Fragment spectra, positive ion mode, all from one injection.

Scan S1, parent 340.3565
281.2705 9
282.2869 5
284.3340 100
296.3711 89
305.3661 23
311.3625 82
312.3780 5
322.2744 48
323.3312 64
Ion formula probably C22H46NO+. tR 2601 s.

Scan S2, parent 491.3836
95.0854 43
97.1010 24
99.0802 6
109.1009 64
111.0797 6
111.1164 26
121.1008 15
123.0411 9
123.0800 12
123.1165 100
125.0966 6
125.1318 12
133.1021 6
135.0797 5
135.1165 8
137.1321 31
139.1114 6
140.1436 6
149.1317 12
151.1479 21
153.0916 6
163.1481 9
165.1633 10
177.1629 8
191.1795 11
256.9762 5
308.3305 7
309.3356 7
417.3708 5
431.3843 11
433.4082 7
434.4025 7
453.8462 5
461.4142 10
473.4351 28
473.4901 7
Small ions: 165.1633 C12H21+, 163.1481 C12H19+, 153.0916 C9H13O2+, 151.1479 C11H19+, 149.1317 C11H17+, 140.1436 C9H18N+, 137.1321 C10H17+, 135.1165 C10H15+, 125.1318 C9H17+, 125.0966 C8H13O+, 123.1165 C9H15+, 121.1008 C9H13+, 111.1164 C8H15+, 109.1009 C8H13+, 97.1010 C7H13+, 95.0854 C7H11+. Candidate ion formulas, none certain: C29H51N2O4+ (score 0.47, explains 87%). tR 2787 s.

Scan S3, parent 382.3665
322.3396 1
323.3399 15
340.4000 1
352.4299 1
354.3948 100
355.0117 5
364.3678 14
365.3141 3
Ion formula probably C24H48NO2+. Much of the strong signal is not assigned to this ion. tR 2592 s.

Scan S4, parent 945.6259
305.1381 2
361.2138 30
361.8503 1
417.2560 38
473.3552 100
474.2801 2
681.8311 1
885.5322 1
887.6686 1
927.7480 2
Ion formula probably C58H91O6P2+. This ion alone may not settle the call. Confidence 0.60. tR 2424 s.

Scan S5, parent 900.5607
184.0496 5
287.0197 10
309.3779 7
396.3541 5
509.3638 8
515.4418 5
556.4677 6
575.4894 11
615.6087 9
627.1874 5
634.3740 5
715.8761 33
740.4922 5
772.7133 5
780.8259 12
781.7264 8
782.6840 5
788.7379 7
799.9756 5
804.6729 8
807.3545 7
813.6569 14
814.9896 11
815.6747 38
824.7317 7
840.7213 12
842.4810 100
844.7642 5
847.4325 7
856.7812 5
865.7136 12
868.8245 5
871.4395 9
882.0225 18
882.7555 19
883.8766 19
Ion formula probably C47H83NO13P+. This ion alone may not settle the call. tR 2695 s.

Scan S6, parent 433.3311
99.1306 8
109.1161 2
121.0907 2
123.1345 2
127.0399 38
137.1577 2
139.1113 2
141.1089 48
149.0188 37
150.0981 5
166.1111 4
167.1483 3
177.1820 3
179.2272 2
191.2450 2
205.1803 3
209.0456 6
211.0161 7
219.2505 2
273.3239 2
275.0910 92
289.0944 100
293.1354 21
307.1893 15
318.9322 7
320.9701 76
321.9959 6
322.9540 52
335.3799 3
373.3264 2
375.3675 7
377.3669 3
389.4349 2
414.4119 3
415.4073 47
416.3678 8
Ion formula probably C27H45O4+. Much of the strong signal is not assigned to this ion. tR 2838 s.

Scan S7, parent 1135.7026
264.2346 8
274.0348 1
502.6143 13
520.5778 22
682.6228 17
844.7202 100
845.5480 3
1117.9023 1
C57H103N2O20+; most likely C57H104N2O21 as [M+H-H2O]+. No structure assigned. This scan alone may not settle the call. Confidence 0.75. tR 2656 s.
Possible structures for C57H104N2O21 [M+H-H2O]+ (probability): 0.21 GM3 d18:1/16:0, CCCCCCCCCCCCCC=CC(O)C(COC1OC(CO)C(OC2OC(CO)C(O)C(OC3(C(=O)O)CC(O)C(NC(C)=O)C(C(O)C(O)CO)O3)C2O)C(O)C1O)NC(=O)CCCCCCCCCCCCCCC; 0.79 not listed

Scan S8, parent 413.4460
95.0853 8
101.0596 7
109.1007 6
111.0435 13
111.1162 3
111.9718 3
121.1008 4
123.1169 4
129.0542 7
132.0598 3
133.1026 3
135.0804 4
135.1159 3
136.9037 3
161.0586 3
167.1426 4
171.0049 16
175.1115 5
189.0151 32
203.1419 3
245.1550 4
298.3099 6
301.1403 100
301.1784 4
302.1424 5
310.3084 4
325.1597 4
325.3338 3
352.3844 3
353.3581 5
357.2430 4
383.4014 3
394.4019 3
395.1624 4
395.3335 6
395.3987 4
Small ions: 109.1007 C8H13+, 95.0853 C7H11+. tR 2605 s.

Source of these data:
Source: Homo sapiens
MS platform: LTQ Orbitrap Velos
Study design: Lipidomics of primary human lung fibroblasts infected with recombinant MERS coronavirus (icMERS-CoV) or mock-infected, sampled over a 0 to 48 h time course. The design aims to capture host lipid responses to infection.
Treatment: mock infection (control)
Method: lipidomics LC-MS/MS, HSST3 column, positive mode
Material: primary lung fibroblasts
Time: 36 h
Project: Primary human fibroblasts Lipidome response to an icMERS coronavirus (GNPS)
